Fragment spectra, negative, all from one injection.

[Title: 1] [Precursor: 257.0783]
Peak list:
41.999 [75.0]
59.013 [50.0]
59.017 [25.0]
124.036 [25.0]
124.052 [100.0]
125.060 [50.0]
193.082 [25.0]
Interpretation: Tentative formulas, best first: C10H13N2O6- (score 0.84, explains 90%). If right, neutral C10H14N2O6, [M-H]-. Assuming C10H13N2O6-: peaks explained: 125.060 C7H9O2-, 59.013 C2H3O2-, 41.999 CNO-. RT = 2.3 min

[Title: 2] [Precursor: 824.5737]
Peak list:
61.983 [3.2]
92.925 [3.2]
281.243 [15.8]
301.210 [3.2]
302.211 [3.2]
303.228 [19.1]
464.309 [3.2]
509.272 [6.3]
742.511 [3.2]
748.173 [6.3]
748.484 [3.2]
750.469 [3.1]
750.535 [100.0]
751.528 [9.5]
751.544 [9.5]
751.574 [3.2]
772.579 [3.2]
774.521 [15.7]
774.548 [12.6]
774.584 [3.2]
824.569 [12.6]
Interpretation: Tentative composition C46H83NO9P-. A better scan would help confirm this. Much of the strong signal is not assigned to this ion. RT = 2.3 min

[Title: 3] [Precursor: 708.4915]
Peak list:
124.051 [100.0]
171.095 [33.3]
255.234 [66.7] [C16H31O2-]
289.193 [33.3]
303.233 [100.0]
634.414 [66.7]
634.446 [33.3]
648.399 [33.3]
Interpretation: Tentative composition C38H72NNaO7P-. RT = 2.4 min

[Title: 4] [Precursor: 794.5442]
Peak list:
61.988 [14.7]
253.215 [8.3] [C16H29O2-]
255.232 [3.3]
279.225 [3.3]
281.252 [20.5]
282.257 [2.2]
283.240 [4.4] [C21H31-]
303.237 [2.2]
305.245 [2.2]
327.231 [20.2]
331.256 [2.2]
460.276 [2.2]
478.277 [5.5]
714.512 [24.4]
742.530 [16.5]
744.553 [100.0]
745.562 [9.0]
768.534 [8.0] [C40H80ClNO8P-]
788.509 [86.5]
789.524 [10.7]
789.559 [4.4]
794.542 [30.8] [C42H82ClNO8P- precursor]
Interpretation: Tentative composition C42H82ClNO8P-. This ion alone may not settle the call. (p = 0.72). RT = 2.4 min

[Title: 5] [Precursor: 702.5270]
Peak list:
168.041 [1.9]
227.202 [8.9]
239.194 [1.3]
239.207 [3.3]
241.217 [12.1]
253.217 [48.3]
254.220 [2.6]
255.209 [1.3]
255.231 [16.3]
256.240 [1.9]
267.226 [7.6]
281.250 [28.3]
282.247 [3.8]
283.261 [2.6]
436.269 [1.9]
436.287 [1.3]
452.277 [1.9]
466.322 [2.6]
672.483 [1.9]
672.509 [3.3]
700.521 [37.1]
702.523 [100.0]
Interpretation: A weak lead: PE O-34:2, C39H76NO7P, [M-H]-. The selected precursor is its M+2 isotope peak. (p = 0.69). RT = 2.4 min

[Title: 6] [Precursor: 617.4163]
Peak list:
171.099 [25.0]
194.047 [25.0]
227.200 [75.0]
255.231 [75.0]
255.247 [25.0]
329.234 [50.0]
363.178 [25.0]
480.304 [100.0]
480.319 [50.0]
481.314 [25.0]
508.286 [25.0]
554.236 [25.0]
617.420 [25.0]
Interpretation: Tentative composition C33H62O8P-. A better scan would help confirm this. RT = 2.4 min

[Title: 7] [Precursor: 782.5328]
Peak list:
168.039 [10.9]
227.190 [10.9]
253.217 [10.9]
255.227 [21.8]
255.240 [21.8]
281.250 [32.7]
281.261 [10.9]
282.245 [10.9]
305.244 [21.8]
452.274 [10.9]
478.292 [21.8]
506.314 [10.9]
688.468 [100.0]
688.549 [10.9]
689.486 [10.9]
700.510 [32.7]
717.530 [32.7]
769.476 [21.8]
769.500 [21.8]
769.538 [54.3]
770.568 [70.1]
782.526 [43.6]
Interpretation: Tentative composition C43H77NO9P-. RT = 2.4 min

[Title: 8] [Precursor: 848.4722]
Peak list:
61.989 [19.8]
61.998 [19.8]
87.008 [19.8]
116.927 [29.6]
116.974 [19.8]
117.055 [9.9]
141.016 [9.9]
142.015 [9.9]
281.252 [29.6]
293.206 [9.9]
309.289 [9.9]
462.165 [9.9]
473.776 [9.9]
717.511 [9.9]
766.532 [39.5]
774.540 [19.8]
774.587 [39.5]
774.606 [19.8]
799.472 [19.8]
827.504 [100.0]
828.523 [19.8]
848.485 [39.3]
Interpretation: Fragments with one fitting formula: 117.055 C5H9O3-, 87.008 C3H3O3-. RT = 2.4 min

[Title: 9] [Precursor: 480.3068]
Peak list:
61.987 [4.1]
152.995 [8.1] [C3H6O5P-]
168.034 [4.1]
192.044 [4.1]
196.033 [4.1]
224.053 [4.1]
224.070 [12.2]
242.069 [4.1]
253.222 [8.1]
255.234 [100.0] [C16H31O2-]
256.236 [4.1]
281.252 [34.4]
282.238 [4.1]
282.257 [8.1]
283.240 [4.1] [C21H31-]
283.268 [20.3]
Interpretation: C23H47NO7P-; most likely C23H48NO7P as [M-H]-. No structure assigned. Class: Glycerophospholipids. (p = 0.91). RT = 2.5 min.
Candidates for C23H48NO7P [M-H]-, with the chance of each: CCCCCCCCCCCCCCCC(=O)OCC(O)COP(=O)(O)OCCN(C)C, p=0.19; CCCCCCCCCCCCCCCC(=O)OC(COCC)COP(=O)(O)OCCN, p=0.03; something else, p=0.78

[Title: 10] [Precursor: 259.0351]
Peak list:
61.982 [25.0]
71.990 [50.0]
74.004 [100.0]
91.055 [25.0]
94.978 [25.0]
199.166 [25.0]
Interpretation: Tentative formulas, best first: C10H9F2N2O2S- (score 0.85, explains 87%). If right, neutral C10H10F2N2O2S, [M-H]-. Assuming C10H9F2N2O2S-: main product ions: 94.978 C2HF2S-, 71.990 C2H2NS-. RT = 2.5 min

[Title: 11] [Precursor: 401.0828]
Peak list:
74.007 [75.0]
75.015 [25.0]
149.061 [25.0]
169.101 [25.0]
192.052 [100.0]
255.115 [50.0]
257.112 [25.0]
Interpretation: Tentative formulas, best first: C19H17N2O6S- (score 0.11, explains 100%). RT = 2.5 min

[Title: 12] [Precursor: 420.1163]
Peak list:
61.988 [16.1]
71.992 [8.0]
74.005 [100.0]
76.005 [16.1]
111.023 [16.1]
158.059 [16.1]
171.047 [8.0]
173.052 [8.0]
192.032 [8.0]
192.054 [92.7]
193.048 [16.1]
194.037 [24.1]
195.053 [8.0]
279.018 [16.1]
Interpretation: No annotation. The spectrum may be mixed. RT = 2.5 min

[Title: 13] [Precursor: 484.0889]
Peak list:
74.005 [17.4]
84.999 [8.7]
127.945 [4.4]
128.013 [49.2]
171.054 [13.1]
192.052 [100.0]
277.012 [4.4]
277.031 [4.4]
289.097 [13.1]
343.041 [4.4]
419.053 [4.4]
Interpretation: Tentative formulas, best first: C27H18NO6S- (score 0.08, explains 95%). RT = 2.6 min

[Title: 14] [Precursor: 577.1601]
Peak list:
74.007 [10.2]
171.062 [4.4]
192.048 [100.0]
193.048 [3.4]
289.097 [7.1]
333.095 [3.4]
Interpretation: Tentative formulas, best first: C34H26FN2O4S- (score 0.36, explains 100%). RT = 2.6 min

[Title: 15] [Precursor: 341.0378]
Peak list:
41.998 [100.0] [CNO-]
59.009 [50.0]
110.023 [50.0]
111.016 [50.0]
324.043 [50.0]
Interpretation: Tentative composition C12H13N4O4S2-. (p = 0.52). RT = 2.6 min.
Candidates for C12H14N4O4S2 [M-H]-, with the chance of each: COC(=O)NC(S)=Nc1ccccc1N=C(S)NC(=O)OC, p=0.30; something else, p=0.70

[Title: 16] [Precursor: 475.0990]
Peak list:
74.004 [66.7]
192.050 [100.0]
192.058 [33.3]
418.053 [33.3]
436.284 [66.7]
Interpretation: Likely O=C(Cc1ccccc1)NC(CSSCC(NC(=O)Cc1ccccc1)C(=O)O)C(=O)O (C22H24N2O6S2, [M-H]-). (p = 0.70). RT = 2.6 min.
Candidates for C22H24N2O6S2 [M-H]-, with the chance of each: O=C(Cc1ccccc1)NC(CSSCC(NC(=O)Cc1ccccc1)C(=O)O)C(=O)O, p=0.70; something else, p=0.30

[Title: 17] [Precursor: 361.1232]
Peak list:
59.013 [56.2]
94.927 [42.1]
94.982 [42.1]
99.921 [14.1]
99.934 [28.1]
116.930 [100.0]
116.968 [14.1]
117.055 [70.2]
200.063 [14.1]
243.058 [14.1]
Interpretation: Fragments with one fitting formula: 117.055 C5H9O3-, 59.013 C2H3O2-. RT = 2.6 min

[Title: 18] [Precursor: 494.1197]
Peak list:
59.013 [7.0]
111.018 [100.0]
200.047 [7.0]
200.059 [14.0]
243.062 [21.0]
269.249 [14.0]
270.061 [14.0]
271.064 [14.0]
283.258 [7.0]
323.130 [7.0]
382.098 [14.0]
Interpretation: Fragments with one fitting formula: 111.018 C4H3N2O2-, 59.013 C2H3O2-. The spectrum may be mixed. RT = 2.6 min

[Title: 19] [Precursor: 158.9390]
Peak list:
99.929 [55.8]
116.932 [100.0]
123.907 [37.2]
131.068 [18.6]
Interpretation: Reads as inorganic or metal-containing ion. (p = 0.80) The spectrum may be mixed. RT = 2.8 min

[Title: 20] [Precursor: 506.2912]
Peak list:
44.998 [8.5] [CHO2-]
140.008 [2.8]
196.035 [2.8]
224.066 [5.6]
242.034 [5.6]
253.220 [14.1] [C16H29O2-]
256.763 [2.8]
281.250 [100.0] [C18H33O2-]
282.240 [5.6]
460.294 [2.8]
Interpretation: C24H45NO8P-; most likely C24H46NO8P as [M-H]-. No structure assigned. Class: Glycerophospholipids. A better scan would help confirm this. (p = 0.91). RT = 2.8 min.
Candidates for C24H46NO8P [M-H]-, with the chance of each: CCCCCCCCC=CCCCCCCCC(=O)OCC(COP(=O)(O)OCCN)OC=O (in silico), p=0.14; CCCCCCCCC=CCCCCCCCC(=O)OC(COC=O)COP(=O)(O)OCCN (in silico), p=0.07; something else, p=0.79

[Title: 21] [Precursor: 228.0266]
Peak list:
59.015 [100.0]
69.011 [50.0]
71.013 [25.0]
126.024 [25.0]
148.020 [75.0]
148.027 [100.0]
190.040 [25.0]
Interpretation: Fragments with one fitting formula: 71.013 C3H3O2-, 69.011 C2HN2O-, 59.015 C2H3O2-. RT = 2.8 min

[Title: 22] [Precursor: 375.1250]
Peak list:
59.015 [100.0] [C2H3O2-]
75.005 [50.0]
134.046 [100.0]
241.065 [50.0]
242.069 [50.0]
243.082 [100.0] [C15H12FO2-]
301.161 [50.0]
Interpretation: Tentative composition C20H20FO6-. (p = 0.73) The spectrum may be mixed. RT = 2.9 min

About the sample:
Source: Homo sapiens
Instrument: ABI Sciex 6600 TripleTOF
Strain: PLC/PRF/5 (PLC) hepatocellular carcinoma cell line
Genotype: circLARP2 knockout
Material: Cultured cells
Sample: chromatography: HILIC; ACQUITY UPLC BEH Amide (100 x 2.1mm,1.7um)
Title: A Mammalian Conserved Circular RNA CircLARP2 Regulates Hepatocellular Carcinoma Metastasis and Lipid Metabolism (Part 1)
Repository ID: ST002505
